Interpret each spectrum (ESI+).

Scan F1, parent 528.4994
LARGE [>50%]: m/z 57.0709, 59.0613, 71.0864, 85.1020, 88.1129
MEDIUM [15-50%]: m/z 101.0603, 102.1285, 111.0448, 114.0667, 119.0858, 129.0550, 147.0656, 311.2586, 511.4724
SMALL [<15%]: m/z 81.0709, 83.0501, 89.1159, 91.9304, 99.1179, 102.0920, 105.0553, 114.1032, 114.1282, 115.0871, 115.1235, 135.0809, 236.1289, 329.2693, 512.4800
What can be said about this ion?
Composition C32H66NO4+; not identified further. Class: Fatty Acyls. Retention time: 123 s.
Peak formulas, by exact mass: 511.4724 C32H63O4+ loss of NH3; 329.2693 C19H37O4+; 147.0656 C6H11O4+; 135.0809 C9H11O+; 129.0550 C6H9O3+; 119.0858 C9H11+; 111.0448 C6H7O2+; 105.0553 C4H9O3+; 101.0603 C5H9O2+; 99.1179 C7H15+; 85.1020 C6H13+; 83.0501 C5H7O+; 81.0709 C6H9+; 71.0864 C5H11+; 57.0709 C4H9+

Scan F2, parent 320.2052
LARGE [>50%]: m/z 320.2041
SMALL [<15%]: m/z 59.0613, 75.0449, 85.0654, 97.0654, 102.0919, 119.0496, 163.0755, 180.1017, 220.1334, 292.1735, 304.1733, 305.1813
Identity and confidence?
Low-mass fragments fit 75.0449 C3H7O2+, 59.0613 C2H7N2+. Retention time: 120 s.

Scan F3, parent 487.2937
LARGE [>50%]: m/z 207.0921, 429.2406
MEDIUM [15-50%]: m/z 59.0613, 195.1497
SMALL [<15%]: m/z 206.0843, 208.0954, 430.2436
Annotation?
Best ion formula, uncertain: C27H35N8O+. Retention time: 119 s.
Peak formulas, by exact mass: 429.2406 C25H29N6O+ loss of C2H6N2; 207.0921 C14H11N2+; 195.1497 C11H19N2O+; 59.0613 C2H7N2+

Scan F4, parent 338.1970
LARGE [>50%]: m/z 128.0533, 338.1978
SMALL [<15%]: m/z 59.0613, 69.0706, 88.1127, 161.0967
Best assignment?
Best ion formula, uncertain: C18H28NO5+. This spectrum alone may not be enough to confirm it. Retention time: 124 s.

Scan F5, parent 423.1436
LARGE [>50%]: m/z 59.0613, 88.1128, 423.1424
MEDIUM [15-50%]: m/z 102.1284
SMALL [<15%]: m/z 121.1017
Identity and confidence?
Best ion formula, uncertain: C22H24NaO7+. This ion alone may not settle the call. Some main peaks are unassigned, so the spectrum may be mixed. Retention time: 121 s.

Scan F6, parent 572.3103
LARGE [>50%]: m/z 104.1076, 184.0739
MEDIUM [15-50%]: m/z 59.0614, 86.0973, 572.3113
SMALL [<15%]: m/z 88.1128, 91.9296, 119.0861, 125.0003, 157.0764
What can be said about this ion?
Low-mass fragments fit 157.0764 C10H9N2+, 119.0861 C9H11+, 104.1076 C5H14NO+, 88.1128 C5H14N+, 86.0973 C5H12N+, 59.0614 C2H7N2+. Possible markers: 104.1076 (choline). Retention time: 125 s.

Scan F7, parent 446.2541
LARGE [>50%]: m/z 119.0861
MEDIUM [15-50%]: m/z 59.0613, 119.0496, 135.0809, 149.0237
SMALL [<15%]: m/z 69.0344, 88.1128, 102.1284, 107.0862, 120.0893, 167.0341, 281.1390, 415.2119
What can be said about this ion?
Ion C25H36NO6+, likely [M+NH4]+ of C25H32O6; structure open. This scan alone may not settle the call. Retention time: 122 s.
Peak formulas, by exact mass: 415.2119 C24H31O6+ loss of CH5N; 281.1390 C15H21O5+; 167.0341 C8H7O4+; 149.0237 C8H5O3+; 135.0809 C9H11O+; 119.0861 C9H11+; 119.0496 C8H7O+; 107.0862 C8H11+; 69.0344 C4H5O+
Possible structures for C25H32O6 [M+NH4]+ (probability): Cc1ccc(C2OC(C(O)CO)C3OC(c4ccc(C)c(C)c4)OC(C)C3O2)cc1C (11%); Cc1ccc(C2OC3COC(c4ccc(C(C)C)cc4)OC3C(C(O)CO)O2)cc1C (7%); Cc1ccc(C2OCC3OC(c4ccc(C(C)C)cc4)OC(C(O)CO)C3O2)cc1C (4%); none of these (78%)

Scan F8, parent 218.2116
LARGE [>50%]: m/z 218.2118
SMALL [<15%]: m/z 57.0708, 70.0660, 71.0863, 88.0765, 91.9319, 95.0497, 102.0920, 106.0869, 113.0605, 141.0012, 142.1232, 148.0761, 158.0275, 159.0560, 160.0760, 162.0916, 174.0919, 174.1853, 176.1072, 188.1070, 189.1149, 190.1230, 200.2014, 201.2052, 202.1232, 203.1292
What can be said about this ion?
Ion C12H28NO2+, likely [M+H]+ of C12H27NO2; structure open. Class: Organonitrogen compounds. Retention time: 118 s.
Peak formulas, by exact mass: 218.2118 precursor; 200.2014 C12H26NO+ loss of H2O; 174.1853 C10H24NO+ loss of C2H4O; 106.0869 C4H12NO2+; 102.0920 C5H12NO+; 88.0765 C4H10NO+; 71.0863 C5H11+; 70.0660 C4H8N+; 57.0708 C4H9+
Possible structures for C12H27NO2 [M+H]+ (probability): 2-[2-hydroxyethyl(octyl)amino]ethanol, CCCCCCCCN(CCO)CCO (44%); none of these (56%)

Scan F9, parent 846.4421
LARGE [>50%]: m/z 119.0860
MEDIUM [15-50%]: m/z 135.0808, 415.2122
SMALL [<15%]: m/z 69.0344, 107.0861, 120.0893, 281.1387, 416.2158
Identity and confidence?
Low-mass fragments fit 119.0860 C9H11+, 107.0861 C8H11+. Retention time: 123 s.

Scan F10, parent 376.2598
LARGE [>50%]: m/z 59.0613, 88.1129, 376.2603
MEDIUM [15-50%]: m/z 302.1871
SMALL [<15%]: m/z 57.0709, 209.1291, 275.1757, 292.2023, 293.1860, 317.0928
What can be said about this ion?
Ion C21H34N3O3+, likely [M+H]+ of C21H33N3O3; structure open. This scan alone may not settle the call. Retention time: 121 s.
Peak formulas, by exact mass: 376.2603 precursor; 302.1871 C17H24N3O2+ loss of C4H10O; 293.1860 C16H25N2O3+ loss of C5H9N; 292.2023 C16H26N3O2+ loss of C5H8O; 275.1757 C16H23N2O2+; 209.1291 C11H17N2O2+; 88.1129 C5H14N+; 59.0613 C2H7N2+; 57.0709 C4H9+
Possible structures for C21H33N3O3 [M+H]+ (probability): CC(C)(C)C(=O)Nc1cc(NC(=O)C(C)(C)C)cc(NC(=O)C(C)(C)C)c1 (26%); CC(C)(C)C(=O)c1c(N)c(C(=O)C(C)(C)C)c(N)c(C(=O)C(C)(C)C)c1N (5%); CC(C)(C)C(=O)Nc1cccc(NC(=O)C(C)(C)C)c1NC(=O)C(C)(C)C (4%); none of these (65%)

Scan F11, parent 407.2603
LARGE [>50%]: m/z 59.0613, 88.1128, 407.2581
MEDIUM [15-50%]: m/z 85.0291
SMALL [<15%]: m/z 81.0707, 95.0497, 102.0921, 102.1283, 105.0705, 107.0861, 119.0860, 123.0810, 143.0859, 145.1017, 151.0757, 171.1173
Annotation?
Low-mass fragments fit 145.1017 C11H13+, 143.0859 C11H11+, 119.0860 C9H11+, 107.0861 C8H11+, 105.0705 C8H9+, 102.1283 C6H16N+, 88.1128 C5H14N+, 85.0291 C4H5O2+, 81.0707 C6H9+, 59.0613 C2H7N2+. Retention time: 119 s.

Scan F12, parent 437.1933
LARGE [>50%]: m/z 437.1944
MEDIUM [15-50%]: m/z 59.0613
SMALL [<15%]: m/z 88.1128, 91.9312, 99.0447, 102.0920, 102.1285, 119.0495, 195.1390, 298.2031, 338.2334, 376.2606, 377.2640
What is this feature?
Low-mass fragments fit 102.1285 C6H16N+, 88.1128 C5H14N+, 59.0613 C2H7N2+. Retention time: 119 s.

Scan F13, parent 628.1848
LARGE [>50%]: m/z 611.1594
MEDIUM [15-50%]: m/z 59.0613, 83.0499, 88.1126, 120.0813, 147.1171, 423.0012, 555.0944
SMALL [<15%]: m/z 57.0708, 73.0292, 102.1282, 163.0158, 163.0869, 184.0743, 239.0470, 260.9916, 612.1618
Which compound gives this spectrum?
Precursor loses NH3 to 611.1594. Low-mass fragments fit 120.0813 C8H10N+, 88.1126 C5H14N+, 73.0292 C3H5O2+, 59.0613 C2H7N2+, 57.0708 C4H9+. Possible markers: 120.0813 (phenylalanine immonium). Retention time: 122 s.

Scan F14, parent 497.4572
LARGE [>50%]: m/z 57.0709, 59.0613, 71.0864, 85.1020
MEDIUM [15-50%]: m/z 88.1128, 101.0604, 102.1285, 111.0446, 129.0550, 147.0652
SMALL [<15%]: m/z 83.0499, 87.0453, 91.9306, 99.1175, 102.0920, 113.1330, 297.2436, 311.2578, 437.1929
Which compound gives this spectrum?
Composition C31H61O4+; not identified further. Class: Fatty Acyls. Retention time: 118 s.
Peak formulas, by exact mass: 311.2578 C19H35O3+; 297.2436 C18H33O3+; 147.0652 C6H11O4+; 129.0550 C6H9O3+; 113.1330 C8H17+; 111.0446 C6H7O2+; 101.0604 C5H9O2+; 99.1175 C7H15+; 87.0453 C4H7O2+; 85.1020 C6H13+; 83.0499 C5H7O+; 71.0864 C5H11+; 57.0709 C4H9+

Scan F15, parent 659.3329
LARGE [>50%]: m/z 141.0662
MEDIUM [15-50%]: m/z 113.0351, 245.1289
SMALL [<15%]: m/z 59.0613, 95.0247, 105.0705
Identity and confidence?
Low-mass fragments fit 141.0662 C6H9N2O2+, 105.0705 C8H9+. Retention time: 122 s.

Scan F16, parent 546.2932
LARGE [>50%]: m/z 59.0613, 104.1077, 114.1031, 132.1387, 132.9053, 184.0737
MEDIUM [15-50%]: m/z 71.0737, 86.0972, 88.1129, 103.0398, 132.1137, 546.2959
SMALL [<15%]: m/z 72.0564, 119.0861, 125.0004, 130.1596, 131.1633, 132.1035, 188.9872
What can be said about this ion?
Low-mass fragments fit 132.1387 C7H18NO+, 132.1137 C5H14N3O+, 130.1596 C8H20N+, 119.0861 C9H11+, 104.1077 C5H14NO+, 103.0398 C4H7O3+, 88.1129 C5H14N+, 86.0972 C5H12N+, 59.0613 C2H7N2+. Possible markers: 104.1077 (choline). Retention time: 126 s.

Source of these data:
Organism: Homo sapiens
Instrument: Q-Exactive
Preparation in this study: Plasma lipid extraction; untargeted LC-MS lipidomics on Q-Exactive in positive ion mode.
Clinical group: early-stage lung cancer
Method: positive mode LC-MS, Q-Exactive
Material: plasma
Study: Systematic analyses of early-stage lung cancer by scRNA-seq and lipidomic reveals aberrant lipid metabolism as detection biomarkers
